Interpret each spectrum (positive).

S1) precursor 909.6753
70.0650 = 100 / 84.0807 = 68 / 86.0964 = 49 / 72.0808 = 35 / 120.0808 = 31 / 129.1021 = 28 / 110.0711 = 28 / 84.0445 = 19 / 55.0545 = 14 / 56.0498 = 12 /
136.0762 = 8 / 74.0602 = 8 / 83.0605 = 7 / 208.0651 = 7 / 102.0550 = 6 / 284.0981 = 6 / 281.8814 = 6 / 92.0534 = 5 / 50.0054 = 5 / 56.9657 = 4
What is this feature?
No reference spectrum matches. No formula scored well. Small ions: 86.0964 C5H12N+, 84.0807 C5H10N+, 70.0650 C4H8N+. Elutes at 370 s.

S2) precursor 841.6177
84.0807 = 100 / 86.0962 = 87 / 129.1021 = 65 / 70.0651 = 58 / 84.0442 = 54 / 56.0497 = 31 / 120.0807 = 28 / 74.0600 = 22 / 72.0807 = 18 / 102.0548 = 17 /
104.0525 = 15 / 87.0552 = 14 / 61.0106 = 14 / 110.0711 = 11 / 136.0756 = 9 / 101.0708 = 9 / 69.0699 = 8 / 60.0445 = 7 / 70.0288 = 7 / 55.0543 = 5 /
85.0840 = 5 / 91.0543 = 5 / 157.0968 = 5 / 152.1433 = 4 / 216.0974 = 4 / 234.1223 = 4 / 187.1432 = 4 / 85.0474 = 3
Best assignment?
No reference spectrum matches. No formula scored well. Small ions: 86.0962 C5H12N+, 84.0807 C5H10N+, 70.0651 C4H8N+. Elutes at 392 s.

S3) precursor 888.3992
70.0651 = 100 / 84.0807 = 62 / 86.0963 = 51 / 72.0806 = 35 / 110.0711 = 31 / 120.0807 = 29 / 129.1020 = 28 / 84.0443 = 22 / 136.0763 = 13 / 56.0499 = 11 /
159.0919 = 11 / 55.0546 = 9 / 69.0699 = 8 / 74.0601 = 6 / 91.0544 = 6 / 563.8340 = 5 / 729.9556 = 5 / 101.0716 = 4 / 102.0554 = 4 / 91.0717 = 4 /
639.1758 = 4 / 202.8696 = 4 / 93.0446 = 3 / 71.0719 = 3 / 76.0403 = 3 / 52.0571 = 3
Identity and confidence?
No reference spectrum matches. No formula scored well. Small ions: 86.0963 C5H12N+, 84.0807 C5H10N+, 70.0651 C4H8N+. Elutes at 371 s.

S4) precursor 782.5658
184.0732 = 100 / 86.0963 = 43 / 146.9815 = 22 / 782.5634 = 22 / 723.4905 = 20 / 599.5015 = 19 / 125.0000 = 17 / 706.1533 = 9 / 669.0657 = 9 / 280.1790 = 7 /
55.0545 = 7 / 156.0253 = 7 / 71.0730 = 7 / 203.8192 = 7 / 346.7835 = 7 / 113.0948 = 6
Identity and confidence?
Composition C42H82NNaO8P+; not identified further. A better scan would help confirm this. (p = 0.91). Elutes at 520 s.

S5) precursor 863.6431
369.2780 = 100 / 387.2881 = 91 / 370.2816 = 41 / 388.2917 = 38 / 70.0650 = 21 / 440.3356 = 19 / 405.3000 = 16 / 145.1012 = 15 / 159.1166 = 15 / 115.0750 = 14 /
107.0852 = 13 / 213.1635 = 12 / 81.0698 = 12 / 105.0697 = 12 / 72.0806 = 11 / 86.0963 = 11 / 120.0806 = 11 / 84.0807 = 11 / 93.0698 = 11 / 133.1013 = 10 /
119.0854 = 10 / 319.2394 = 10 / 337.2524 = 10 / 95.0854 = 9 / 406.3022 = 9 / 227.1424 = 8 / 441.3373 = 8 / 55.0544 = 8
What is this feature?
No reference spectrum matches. No formula scored well. Small ions: 159.1166 C12H15+, 145.1012 C11H13+, 70.0650 C4H8N+. Elutes at 415 s.

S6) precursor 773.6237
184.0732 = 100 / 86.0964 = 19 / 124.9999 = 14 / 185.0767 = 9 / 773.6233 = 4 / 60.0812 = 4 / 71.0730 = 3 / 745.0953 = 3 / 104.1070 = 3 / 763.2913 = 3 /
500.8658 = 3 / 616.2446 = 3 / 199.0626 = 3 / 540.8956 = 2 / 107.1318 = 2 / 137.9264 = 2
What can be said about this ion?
Probably PC O-36:2, C44H86NO7P, as [M+H]+. What was isolated is the M+1 isotope of that ion. (p = 0.86). Elutes at 570 s.

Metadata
Sample origin: Mus musculus
Mass spectrometer: Q Exactive
Material: liver
Extract: 70% methanol
Project: BAAT knockout mouse metabolome
Accession: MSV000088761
